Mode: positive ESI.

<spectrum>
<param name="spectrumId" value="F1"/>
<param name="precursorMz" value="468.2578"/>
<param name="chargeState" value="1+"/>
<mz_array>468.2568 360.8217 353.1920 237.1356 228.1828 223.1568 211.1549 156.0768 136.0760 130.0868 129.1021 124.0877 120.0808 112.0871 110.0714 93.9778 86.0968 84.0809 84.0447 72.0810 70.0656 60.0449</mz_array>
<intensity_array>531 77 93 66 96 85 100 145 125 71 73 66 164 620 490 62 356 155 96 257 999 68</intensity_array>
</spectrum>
Fragments with one fitting formula: 156.0768 C6H10N3O2+, 136.0760 C8H10NO+, 130.0868 C6H12NO2+, 120.0808 C8H10N+, 112.0871 C5H10N3+, 110.0714 C5H8N3+, 86.0968 C5H12N+, 84.0809 C5H10N+, 84.0447 C4H6NO+, 72.0810 C4H10N+, 70.0656 C4H8N+, 60.0449 C2H6NO+. Often a marker: 120.0808 (phenylalanine immonium), 110.0714 (histidine immonium), 86.0968 (leucine or isoleucine immonium); isomers are possible. No formula scored well. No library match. tR 1.0 min.

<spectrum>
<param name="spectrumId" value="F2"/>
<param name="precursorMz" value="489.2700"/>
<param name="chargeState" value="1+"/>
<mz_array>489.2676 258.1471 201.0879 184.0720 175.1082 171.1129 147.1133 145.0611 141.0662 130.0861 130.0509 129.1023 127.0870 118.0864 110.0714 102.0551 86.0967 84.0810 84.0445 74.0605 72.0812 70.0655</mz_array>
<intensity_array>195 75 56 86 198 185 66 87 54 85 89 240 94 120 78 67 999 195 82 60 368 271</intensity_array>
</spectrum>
Fragments with one fitting formula: 171.1129 C8H15N2O2+, 147.1133 C6H15N2O2+, 145.0611 C5H9N2O3+, 141.0662 C6H9N2O2+, 129.1023 C6H13N2O+, 127.0870 C6H11N2O+, 118.0864 C5H12NO2+, 110.0714 C5H8N3+, 102.0551 C4H8NO2+, 86.0967 C5H12N+, 84.0810 C5H10N+, 84.0445 C4H6NO+, 74.0605 C3H8NO+, 72.0812 C4H10N+, 70.0655 C4H8N+. Often a marker: 84.0810 (lysine or pipecolate immonium), 70.0655 (proline immonium); isomers are possible. Candidate ion formulas, none certain: C25H37N4O6+ (score 0.08, explains 96%). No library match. tR 1.1 min.

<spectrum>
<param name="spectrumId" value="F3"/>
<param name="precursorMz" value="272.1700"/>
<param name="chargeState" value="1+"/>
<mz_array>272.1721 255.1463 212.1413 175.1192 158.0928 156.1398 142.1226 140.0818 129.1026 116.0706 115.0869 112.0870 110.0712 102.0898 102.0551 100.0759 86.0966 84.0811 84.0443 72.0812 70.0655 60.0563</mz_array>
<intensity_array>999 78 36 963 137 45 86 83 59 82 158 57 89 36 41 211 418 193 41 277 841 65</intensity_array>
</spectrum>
Fragments with one fitting formula: 140.0818 C6H10N3O+, 129.1026 C6H13N2O+, 115.0869 C5H11N2O+, 112.0870 C5H10N3+, 110.0712 C5H8N3+, 100.0759 C5H10NO+, 86.0966 C5H12N+, 84.0811 C5H10N+, 72.0812 C4H10N+, 70.0655 C4H8N+. Often a marker: 86.0966 (leucine or isoleucine immonium), 84.0811 (lysine or pipecolate immonium), 70.0655 (proline immonium); isomers are possible. No formula scored well. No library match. tR 1.0 min.

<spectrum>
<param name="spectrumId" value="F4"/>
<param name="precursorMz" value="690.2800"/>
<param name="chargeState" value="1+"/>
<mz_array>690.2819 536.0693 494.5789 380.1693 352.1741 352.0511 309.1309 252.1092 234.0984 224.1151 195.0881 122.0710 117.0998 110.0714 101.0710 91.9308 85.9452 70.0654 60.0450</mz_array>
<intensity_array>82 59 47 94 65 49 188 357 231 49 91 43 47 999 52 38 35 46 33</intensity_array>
<ann>"C29H40N9O11+ (precursor)" "" "" "" "C14H22N7O4+" "" "" "" "" "C9H14N5O2+" "C8H11N4O2+" "C6H8N3+" "" "C5H8N3+" "C4H9N2O+" "" "" "C4H8N+" ""</ann>
</spectrum>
Tentative composition C29H40N9O11+. tR 0.9 min.

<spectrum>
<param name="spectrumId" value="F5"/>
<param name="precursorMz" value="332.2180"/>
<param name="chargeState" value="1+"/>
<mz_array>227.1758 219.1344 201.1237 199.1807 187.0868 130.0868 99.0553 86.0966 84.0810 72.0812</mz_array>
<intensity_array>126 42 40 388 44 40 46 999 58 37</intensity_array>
<ann>"C12H23N2O2+" "C9H19N2O4+" "" "C11H23N2O+" "" "C6H12NO2+" "C4H7N2O+" "C5H12N+" "C5H10N+" ""</ann>
</spectrum>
Likely formula C15H29N3O5 ([M+H]+, ion C15H30N3O5+). Class: Polypeptides. tR 1.1 min.
Structure candidates for C15H29N3O5 [M+H]+, most likely first: Ile-Ile-Ser, CCC(C)C(N)C(=O)NC(C(=O)NC(CO)C(=O)O)C(C)CC: 0.09 | Ile-Leu-Ser, CCC(C)C(N)C(=O)NC(CC(C)C)C(=O)NC(CO)C(=O)O: 0.08 | Leu-Ile-Ser, CCC(C)C(NC(=O)C(N)CC(C)C)C(=O)NC(CO)C(=O)O: 0.07 | Leu-Leu-Ser, CC(C)CC(N)C(=O)NC(CC(C)C)C(=O)NC(CO)C(=O)O: 0.05 | something else: 0.71

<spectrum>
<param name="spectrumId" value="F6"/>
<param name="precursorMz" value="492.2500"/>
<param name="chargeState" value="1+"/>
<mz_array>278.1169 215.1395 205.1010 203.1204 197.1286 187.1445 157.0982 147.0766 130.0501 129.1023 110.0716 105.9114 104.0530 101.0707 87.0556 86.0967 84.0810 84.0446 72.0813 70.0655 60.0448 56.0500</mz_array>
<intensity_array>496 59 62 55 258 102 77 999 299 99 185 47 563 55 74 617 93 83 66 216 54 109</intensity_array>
<ann>"C10H20N3O4S+" "C10H19N2O3+" "" "" "C10H17N2O2+" "C9H19N2O2+" "C7H13N2O2+" "C5H11N2O3+" "C5H8NO3+" "C6H13N2O+" "C5H8N3+" "" "C4H10NS+" "C4H9N2O+" "C3H7N2O+" "C5H12N+" "C5H10N+" "C4H6NO+" "C4H10N+" "C4H8N+" "C2H6NO+" "C3H6N+"</ann>
</spectrum>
Likely formula C20H37N5O7S ([M+H]+, ion C20H38N5O7S+). tR 1.0 min.

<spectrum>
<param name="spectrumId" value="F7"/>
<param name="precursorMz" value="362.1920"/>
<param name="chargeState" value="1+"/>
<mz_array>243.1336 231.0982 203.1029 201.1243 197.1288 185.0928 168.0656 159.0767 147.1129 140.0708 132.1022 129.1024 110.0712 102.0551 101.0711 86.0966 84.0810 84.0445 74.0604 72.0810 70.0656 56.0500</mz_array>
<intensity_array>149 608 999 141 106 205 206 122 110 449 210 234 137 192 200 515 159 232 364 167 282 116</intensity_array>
<ann>"C11H19N2O4+" "C9H15N2O5+" "C8H15N2O4+" "C9H17N2O3+" "C10H17N2O2+" "C8H13N2O3+" "C8H10NO3+" "C6H11N2O3+" "C6H15N2O2+" "C7H10NO2+" "C6H14NO2+" "C6H13N2O+" "C5H8N3+" "C4H8NO2+" "C4H9N2O+" "C5H12N+" "C5H10N+" "C4H6NO+" "C3H8NO+" "C4H10N+" "C4H8N+" "C3H6N+"</ann>
</spectrum>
Tentatively Thr-Glu-Ile, CCC(C)C(NC(=O)C(CCC(=O)O)NC(=O)C(N)C(C)O)C(=O)O or a related isomer (C15H27N3O7, [M+H]+). Class: Polypeptides. tR 0.9 min.
Structure candidates for C15H27N3O7 [M+H]+, most likely first: Thr-Glu-Leu, CC(C)CC(NC(=O)C(CCC(=O)O)NC(=O)C(N)C(C)O)C(=O)O: 0.25 | Thr-Glu-Ile, CCC(C)C(NC(=O)C(CCC(=O)O)NC(=O)C(N)C(C)O)C(=O)O: 0.09 | something else: 0.66

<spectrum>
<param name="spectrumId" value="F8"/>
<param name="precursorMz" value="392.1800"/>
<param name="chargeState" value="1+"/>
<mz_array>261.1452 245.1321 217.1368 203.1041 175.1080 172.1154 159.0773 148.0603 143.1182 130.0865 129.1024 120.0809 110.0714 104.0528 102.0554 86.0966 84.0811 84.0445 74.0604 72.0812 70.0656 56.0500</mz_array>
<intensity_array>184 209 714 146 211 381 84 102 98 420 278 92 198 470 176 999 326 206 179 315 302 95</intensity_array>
<ann>"C11H21N2O5+" "" "" "C11H16NaO2+" "C7H15N2O3+" "" "" "C5H10NO4+" "C7H15N2O+" "C6H12NO2+" "C6H13N2O+" "C8H10N+" "C5H8N3+" "" "C4H8NO2+" "C5H12N+" "C5H10N+" "C4H6NO+" "C3H8NO+" "C4H10N+" "C4H8N+" "C3H6N+"</ann>
</spectrum>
Tentative composition C17H27N3NaO6+. Another ion of the same compound would help confirm this. tR 1.0 min.

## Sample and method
Source: Mus musculus
Mass spectrometer: Q Exactive
Preparation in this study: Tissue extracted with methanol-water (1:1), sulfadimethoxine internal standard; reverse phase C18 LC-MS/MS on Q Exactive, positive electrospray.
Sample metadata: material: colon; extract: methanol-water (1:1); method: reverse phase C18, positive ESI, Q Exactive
Data set: ABX 3D Mouse Plates 1-16
Keywords: 3DMouse
Repository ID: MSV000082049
